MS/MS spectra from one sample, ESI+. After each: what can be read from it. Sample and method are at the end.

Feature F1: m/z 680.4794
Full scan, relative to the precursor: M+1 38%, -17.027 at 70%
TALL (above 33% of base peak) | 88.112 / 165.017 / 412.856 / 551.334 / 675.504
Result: Tentative composition C42H67NO4P+. Another ion of the same compound would help confirm this. Some main peaks are unassigned, so the spectrum may be mixed. RT = 19.6 min CE 30.

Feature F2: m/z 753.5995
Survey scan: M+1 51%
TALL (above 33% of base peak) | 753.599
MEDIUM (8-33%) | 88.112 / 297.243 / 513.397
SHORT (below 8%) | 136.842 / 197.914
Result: Composition C46H82NaO6+; not identified further. Another ion of the same compound would help confirm this. RT = 19.6 min CE 30.

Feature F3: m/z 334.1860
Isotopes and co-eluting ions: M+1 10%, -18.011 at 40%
TALL (above 33% of base peak) | 97.064 [C6H9O+] / 103.902 / 113.060 [C6H9O2+] / 293.339
Result: Composition C15H28NO7+; not identified further. A better scan would help confirm this. RT = 19.6 min CE 30.

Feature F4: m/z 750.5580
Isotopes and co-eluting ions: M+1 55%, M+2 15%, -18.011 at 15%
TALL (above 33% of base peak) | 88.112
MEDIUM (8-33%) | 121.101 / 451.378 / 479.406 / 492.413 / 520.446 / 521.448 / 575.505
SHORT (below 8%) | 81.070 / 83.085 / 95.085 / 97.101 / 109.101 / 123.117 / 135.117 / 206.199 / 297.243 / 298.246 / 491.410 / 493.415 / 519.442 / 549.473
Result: By mass alone: 135.117 C10H15+, 123.117 C9H15+, 121.101 C9H13+, 95.085 C7H11+, 88.112 C5H14N+, 83.085 C6H11+, 81.070 C6H9+. RT = 19.6 min CE 30.

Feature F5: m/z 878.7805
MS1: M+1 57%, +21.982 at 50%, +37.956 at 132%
TALL (above 33% of base peak) | 95.085 [C7H11+] / 107.085 [C8H11+] / 119.085 [C9H11+] / 121.102 [C9H13+] / 133.102 [C10H13+] / 145.102 [C11H13+] / 161.133 [C12H17+] / 547.473 / 559.461 / 561.490 / 563.502 [C36H67O4+] / 575.508 / 587.506 / 589.523
MEDIUM (8-33%) | 93.070 [C7H9+] / 97.101 [C7H13+] / 109.101 [C8H13+] / 135.117 [C10H15+] / 147.116 [C11H15+] / 159.117 [C12H15+] / 299.256 / 558.461
Result: Tentative composition C54H104NO7+. RT = 19.6 min CE 30.

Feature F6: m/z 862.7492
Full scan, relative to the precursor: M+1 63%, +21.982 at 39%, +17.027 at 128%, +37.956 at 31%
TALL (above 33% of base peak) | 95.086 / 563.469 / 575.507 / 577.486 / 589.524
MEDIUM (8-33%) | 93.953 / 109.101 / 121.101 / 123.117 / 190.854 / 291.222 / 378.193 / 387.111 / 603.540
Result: Tentative composition C53H100NO7+. A better scan would help confirm this. RT = 19.6 min CE 30.

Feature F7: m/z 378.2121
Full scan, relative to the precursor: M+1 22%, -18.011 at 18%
TALL (above 33% of base peak) | 88.112 [C5H14N+] / 101.060 [C5H9O2+] / 129.002 [CH5O7+] / 284.214
Result: Tentative composition C17H32NO8+. A better scan would help confirm this. RT = 19.6 min CE 30.

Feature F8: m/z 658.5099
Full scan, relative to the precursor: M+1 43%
TALL (above 33% of base peak) | 89.060 [C4H9O2+] / 133.086 [C6H13O3+]
MEDIUM (8-33%) | 82.047 / 102.127 / 175.118 / 177.112 [C8H17O4+] / 236.200 [C15H26NO+] / 328.091 / 459.285 / 512.541
Result: Likely formula C33H68O11 ([M+NH4]+, ion C33H72NO11+). Class: Organooxygen compounds. RT = 19.6 min CE 30.
Chance of each structure for C33H68O11 [M+NH4]+: C13-Alcohol-10-ethoxylate, CCCCCCCCCCCCCOCCOCCOCCOCCOCCOCCOCCOCCOCCOCCO, p=0.22 | CCCCCCCCCCCC(C)OCCOCCOCCOCCOCCOCCOCCOCCOCCOCCO, p=0.20 | CC(C)CCCCCCCCCCOCCOCCOCCOCCOCCOCCOCCOCCOCCOCCO, p=0.05 | other, p=0.53

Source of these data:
MS platform: Thermo Orbitrap ID-X Tribrid
Run type: pooled QC
Method: positive mode lipidomics, C18
Run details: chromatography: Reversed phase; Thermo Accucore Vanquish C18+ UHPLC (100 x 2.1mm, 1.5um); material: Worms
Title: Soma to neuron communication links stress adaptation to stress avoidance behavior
